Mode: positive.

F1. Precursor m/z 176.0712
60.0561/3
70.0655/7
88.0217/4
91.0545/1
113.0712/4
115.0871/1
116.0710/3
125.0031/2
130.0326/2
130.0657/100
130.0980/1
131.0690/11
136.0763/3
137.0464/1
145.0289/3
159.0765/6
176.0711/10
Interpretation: [M+H]+ of C10H9NO2; best candidate, uncertain: Indole-3-acetic acid, O=C(O)Cc1c[nH]c2ccccc12. (p = 0.59). Elutes at 2.8 min.
Annotated peaks: 176.0711 C10H10NO2+ precursor; 130.0657 C9H8N+
Candidates for C10H9NO2 [M+H]+, with the chance of each: Indole-3-acetic acid, O=C(O)Cc1c[nH]c2ccccc12: 0.59; 1H-indol-3-ylmethyl formate, O=COCc1c[nH]c2ccccc12: 0.04; something else: 0.37

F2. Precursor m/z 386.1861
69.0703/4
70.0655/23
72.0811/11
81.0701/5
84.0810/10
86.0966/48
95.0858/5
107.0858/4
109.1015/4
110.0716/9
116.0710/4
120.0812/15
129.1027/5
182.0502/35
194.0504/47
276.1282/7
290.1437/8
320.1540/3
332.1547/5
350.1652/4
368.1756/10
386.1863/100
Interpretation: Precursor loses H2O to 368.1756, 3 H2O to 332.1547. Tentative formulas, best first: C16H28N5O4S+ 0.53. The first would be C16H27N5O4S as [M+H]+. If C16H28N5O4S+: main product ions: 368.1756 C16H26N5O3S+, 350.1652 C16H24N5O2S+, 332.1547 C16H22N5OS+, 320.1540 C15H22N5OS+, 194.0504 C7H8N5S+, 182.0502 C6H8N5S+, 129.1027 C6H13N2O+, 120.0812 C8H10N+, 116.0710 C5H10NO2+, 110.0716 C5H8N3+, 109.1015 C8H13+, 107.0858 C8H11+, 95.0858 C7H11+, 86.0966 C5H12N+, 84.0810 C5H10N+, 81.0701 C6H9+, 72.0811 C4H10N+, 70.0655 C4H8N+, 69.0703 C5H9+. Elutes at 2.5 min.

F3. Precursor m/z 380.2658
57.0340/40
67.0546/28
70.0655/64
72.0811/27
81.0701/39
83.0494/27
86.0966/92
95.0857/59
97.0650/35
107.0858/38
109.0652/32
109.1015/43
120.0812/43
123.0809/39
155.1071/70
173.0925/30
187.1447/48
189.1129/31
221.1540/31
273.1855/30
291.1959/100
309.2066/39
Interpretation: Best ion formula, uncertain: C18H38NO7+. (p = 0.78). Elutes at 2.5 min.
Annotated peaks: 309.2066 C18H29O4+; 291.1959 C18H27O3+; 189.1129 C9H17O4+; 155.1071 C9H15O2+; 123.0809 C8H11O+; 109.1015 C8H13+; 109.0652 C7H9O+; 107.0858 C8H11+; 97.0650 C6H9O+; 95.0857 C7H11+; 83.0494 C5H7O+; 81.0701 C6H9+; 67.0546 C5H7+; 57.0340 C3H5O+

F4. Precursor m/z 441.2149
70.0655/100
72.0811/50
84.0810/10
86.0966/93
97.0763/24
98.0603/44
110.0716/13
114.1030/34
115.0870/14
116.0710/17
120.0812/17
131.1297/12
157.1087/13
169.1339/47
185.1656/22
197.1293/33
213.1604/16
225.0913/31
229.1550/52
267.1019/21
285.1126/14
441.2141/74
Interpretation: Fragments with one fitting formula: 169.1339 C9H17N2O+, 157.1087 C6H13N4O+, 131.1297 C5H15N4+, 120.0812 C8H10N+, 116.0710 C5H10NO2+, 115.0870 C5H11N2O+, 114.1030 C5H12N3+, 110.0716 C5H8N3+, 98.0603 C5H8NO+, 97.0763 C5H9N2+, 86.0966 C5H12N+, 84.0810 C5H10N+, 72.0811 C4H10N+, 70.0655 C4H8N+. Elutes at 2.6 min.

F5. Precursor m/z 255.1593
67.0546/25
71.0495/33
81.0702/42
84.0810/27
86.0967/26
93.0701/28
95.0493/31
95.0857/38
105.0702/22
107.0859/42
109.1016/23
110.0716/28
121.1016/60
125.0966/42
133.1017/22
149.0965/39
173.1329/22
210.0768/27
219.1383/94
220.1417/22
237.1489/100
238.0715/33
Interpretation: Precursor loses H2O to 237.1489, 2 H2O to 219.1383, C6H10O4 to 109.1016. Fragments with one fitting formula: 149.0965 C10H13O+, 133.1017 C10H13+, 125.0966 C8H13O+, 110.0716 C5H8N3+, 109.1016 C8H13+, 107.0859 C8H11+, 105.0702 C8H9+, 95.0857 C7H11+, 95.0493 C6H7O+, 93.0701 C7H9+, 86.0967 C5H12N+, 84.0810 C5H10N+, 81.0702 C6H9+, 71.0495 C4H7O+, 67.0546 C5H7+. Elutes at 2.6 min.

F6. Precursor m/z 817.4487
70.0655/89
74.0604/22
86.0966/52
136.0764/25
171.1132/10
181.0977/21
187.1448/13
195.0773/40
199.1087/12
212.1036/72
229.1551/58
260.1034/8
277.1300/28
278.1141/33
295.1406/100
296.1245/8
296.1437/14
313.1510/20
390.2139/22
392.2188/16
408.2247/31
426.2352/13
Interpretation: Best ion formula, uncertain: C39H61N8O11+. (p = 0.56). Elutes at 2.8 min.
Annotated peaks: 392.2188 C20H30N3O5+; 296.1245 C13H18N3O5+; 278.1141 C13H16N3O4+; 260.1034 C13H14N3O3+; 229.1551 C11H21N2O3+; 212.1036 C9H14N3O3+; 199.1087 C9H15N2O3+; 195.0773 C9H11N2O3+; 187.1448 C9H19N2O2+; 181.0977 C9H13N2O2+; 171.1132 C8H15N2O2+; 136.0764 C8H10NO+; 86.0966 C5H12N+; 74.0604 C3H8NO+; 70.0655 C4H8N+

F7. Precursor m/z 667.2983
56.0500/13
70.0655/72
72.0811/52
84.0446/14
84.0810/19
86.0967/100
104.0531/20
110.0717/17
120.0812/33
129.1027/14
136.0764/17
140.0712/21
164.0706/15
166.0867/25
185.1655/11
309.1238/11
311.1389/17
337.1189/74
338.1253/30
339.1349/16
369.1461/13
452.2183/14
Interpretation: Fragments with one fitting formula: 140.0712 C7H10NO2+, 136.0764 C8H10NO+, 129.1027 C6H13N2O+, 120.0812 C8H10N+, 110.0717 C5H8N3+, 86.0967 C5H12N+, 84.0810 C5H10N+, 84.0446 C4H6NO+, 72.0811 C4H10N+, 70.0655 C4H8N+, 56.0500 C3H6N+. Elutes at 2.7 min.

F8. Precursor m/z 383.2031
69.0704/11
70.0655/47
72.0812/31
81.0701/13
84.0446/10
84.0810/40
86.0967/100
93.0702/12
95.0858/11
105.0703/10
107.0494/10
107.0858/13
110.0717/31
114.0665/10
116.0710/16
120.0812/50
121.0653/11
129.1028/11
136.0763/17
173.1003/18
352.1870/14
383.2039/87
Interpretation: Fragments with one fitting formula: 136.0763 C8H10NO+, 129.1028 C6H13N2O+, 121.0653 C8H9O+, 120.0812 C8H10N+, 116.0710 C5H10NO2+, 114.0665 C4H8N3O+, 110.0717 C5H8N3+, 107.0858 C8H11+, 107.0494 C7H7O+, 105.0703 C8H9+, 95.0858 C7H11+, 93.0702 C7H9+, 86.0967 C5H12N+, 84.0810 C5H10N+, 84.0446 C4H6NO+, 81.0701 C6H9+, 72.0812 C4H10N+, 70.0655 C4H8N+, 69.0704 C5H9+. Tentative formulas, best first: C15H31N2O9+ 0.18. Elutes at 2.5 min.

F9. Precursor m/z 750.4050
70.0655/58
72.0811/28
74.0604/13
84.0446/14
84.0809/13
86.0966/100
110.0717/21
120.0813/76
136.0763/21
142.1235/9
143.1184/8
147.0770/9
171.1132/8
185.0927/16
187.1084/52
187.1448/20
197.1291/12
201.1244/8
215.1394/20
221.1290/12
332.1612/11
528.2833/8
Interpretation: Fragments with one fitting formula: 171.1132 C8H15N2O2+, 147.0770 C5H11N2O3+, 143.1184 C7H15N2O+, 142.1235 C8H16NO+, 136.0763 C8H10NO+, 120.0813 C8H10N+, 110.0717 C5H8N3+, 86.0966 C5H12N+, 84.0809 C5H10N+, 84.0446 C4H6NO+, 74.0604 C3H8NO+, 72.0811 C4H10N+, 70.0655 C4H8N+. Elutes at 2.5 min.

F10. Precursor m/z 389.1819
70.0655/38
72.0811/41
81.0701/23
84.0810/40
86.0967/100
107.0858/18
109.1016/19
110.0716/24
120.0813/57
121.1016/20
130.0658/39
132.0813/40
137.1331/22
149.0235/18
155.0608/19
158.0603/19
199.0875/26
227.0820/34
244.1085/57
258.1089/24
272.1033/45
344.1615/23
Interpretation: Likely formula C19H24N4O5 ([M+H]+, ion C19H25N4O5+). (p = 0.76). Elutes at 2.5 min.
Annotated peaks: 344.1615 C18H22N3O4+; 272.1033 C14H14N3O3+; 258.1089 C10H16N3O5+; 244.1085 C13H14N3O2+; 227.0820 C13H11N2O2+; 199.0875 C12H11N2O+; 158.0603 C10H8NO+; 155.0608 C10H7N2+; 149.0235 C8H5O3+; 137.1331 C10H17+; 132.0813 C9H10N+; 130.0658 C9H8N+; 120.0813 C8H10N+; 110.0716 C5H8N3+; 109.1016 C8H13+; 107.0858 C8H11+; 86.0967 C5H12N+; 84.0810 C5H10N+; 81.0701 C6H9+; 72.0811 C4H10N+; 70.0655 C4H8N+

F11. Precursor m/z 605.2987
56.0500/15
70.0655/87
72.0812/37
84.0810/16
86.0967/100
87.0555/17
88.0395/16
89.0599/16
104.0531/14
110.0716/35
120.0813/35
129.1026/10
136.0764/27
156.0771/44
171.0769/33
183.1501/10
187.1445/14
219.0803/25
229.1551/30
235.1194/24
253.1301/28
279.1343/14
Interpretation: Best ion formula, uncertain: C33H41N4O7+. The call may need more than this one scan. (p = 0.52). Elutes at 2.7 min.
Annotated peaks: 279.1343 C14H19N2O4+; 253.1301 C11H17N4O3+; 235.1194 C11H15N4O2+; 229.1551 C11H21N2O3+; 219.0803 C16H11O+; 187.1445 C9H19N2O2+; 183.1501 C10H19N2O+; 171.0769 C7H11N2O3+; 156.0771 C6H10N3O2+; 136.0764 C8H10NO+; 129.1026 C6H13N2O+; 120.0813 C8H10N+; 110.0716 C5H8N3+; 88.0395 C3H6NO2+; 87.0555 C3H7N2O+; 86.0967 C5H12N+; 84.0810 C5H10N+; 72.0812 C4H10N+; 70.0655 C4H8N+; 56.0500 C3H6N+

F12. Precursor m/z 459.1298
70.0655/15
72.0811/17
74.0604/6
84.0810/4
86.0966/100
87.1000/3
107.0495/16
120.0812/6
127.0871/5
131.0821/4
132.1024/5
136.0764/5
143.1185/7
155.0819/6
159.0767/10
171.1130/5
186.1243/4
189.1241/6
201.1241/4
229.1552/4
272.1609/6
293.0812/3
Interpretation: Fragments with one fitting formula: 159.0767 C6H11N2O3+, 155.0819 C7H11N2O2+, 143.1185 C7H15N2O+, 120.0812 C8H10N+, 107.0495 C7H7O+, 86.0966 C5H12N+, 74.0604 C3H8NO+, 72.0811 C4H10N+, 70.0655 C4H8N+. Tentative formulas, best first: C16H23N6O8S+ 0.09. Elutes at 2.4 min.

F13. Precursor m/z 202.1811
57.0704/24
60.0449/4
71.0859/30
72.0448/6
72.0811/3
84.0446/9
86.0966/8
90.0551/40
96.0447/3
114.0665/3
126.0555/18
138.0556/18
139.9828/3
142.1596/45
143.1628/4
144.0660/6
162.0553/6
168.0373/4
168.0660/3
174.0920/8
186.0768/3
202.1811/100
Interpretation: Likely formula C11H23NO2 ([M+H]+, ion C11H24NO2+). (p = 0.85). Elutes at 2.7 min.
Annotated peaks: 202.1811 C11H24NO2+ precursor; 142.1596 C9H20N+; 90.0551 C3H8NO2+; 86.0966 C5H12N+; 84.0446 C4H6NO+; 72.0811 C4H10N+; 72.0448 C3H6NO+; 71.0859 C5H11+; 60.0449 C2H6NO+; 57.0704 C4H9+

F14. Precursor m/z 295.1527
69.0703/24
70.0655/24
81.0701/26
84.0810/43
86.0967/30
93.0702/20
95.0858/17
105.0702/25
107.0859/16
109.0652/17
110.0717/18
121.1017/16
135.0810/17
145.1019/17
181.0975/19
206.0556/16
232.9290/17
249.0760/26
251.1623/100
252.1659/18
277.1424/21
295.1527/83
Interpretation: Precursor loses H2O to 277.1424, CO2 to 251.1623. Fragments with one fitting formula: 145.1019 C11H13+, 135.0810 C9H11O+, 110.0717 C5H8N3+, 109.0652 C7H9O+, 107.0859 C8H11+, 105.0702 C8H9+, 95.0858 C7H11+, 93.0702 C7H9+, 86.0967 C5H12N+, 84.0810 C5H10N+, 81.0701 C6H9+, 70.0655 C4H8N+, 69.0703 C5H9+. Tentative formulas, best first: C12H19N6O3+ 0.28. Elutes at 2.6 min.

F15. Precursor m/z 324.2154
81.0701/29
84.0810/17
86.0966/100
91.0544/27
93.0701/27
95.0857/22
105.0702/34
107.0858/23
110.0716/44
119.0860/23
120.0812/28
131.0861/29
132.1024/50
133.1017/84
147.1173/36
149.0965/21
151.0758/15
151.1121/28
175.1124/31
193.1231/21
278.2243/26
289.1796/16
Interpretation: Likely JA-L-Ile, CCC=CCC1C(=O)CCC1CC(=O)NC(C(=O)O)C(C)CC or a close isomer (C18H29NO4, [M+H]+). (p = 0.89). Elutes at 2.8 min.
Annotated peaks: 289.1796 C18H25O3+; 193.1231 C12H17O2+; 175.1124 C12H15O+; 151.1121 C10H15O+; 151.0758 C9H11O2+; 149.0965 C10H13O+; 147.1173 C11H15+; 133.1017 C10H13+; 132.1024 C6H14NO2+; 131.0861 C10H11+; 120.0812 C8H10N+; 119.0860 C9H11+; 107.0858 C8H11+; 105.0702 C8H9+; 95.0857 C7H11+; 93.0701 C7H9+; 91.0544 C7H7+; 86.0966 C5H12N+; 84.0810 C5H10N+; 81.0701 C6H9+
Candidates for C18H29NO4 [M+H]+, with the chance of each: JA-L-Ile, CCC=CCC1C(=O)CCC1CC(=O)NC(C(=O)O)C(C)CC: 0.89; CCC=CCC1C(=O)CCC1CC(=O)NC(CC(C)C)C(=O)O: 0.03; something else: 0.08

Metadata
Source: Mus musculus
Mass spectrometer: Q Exactive
Preparation in this study: Fecal extracts analysed by untargeted LC-MS/MS on a Q Exactive; raw data converted to mzXML and processed with GNPS and MZmine feature detection.
Material: feces
Title: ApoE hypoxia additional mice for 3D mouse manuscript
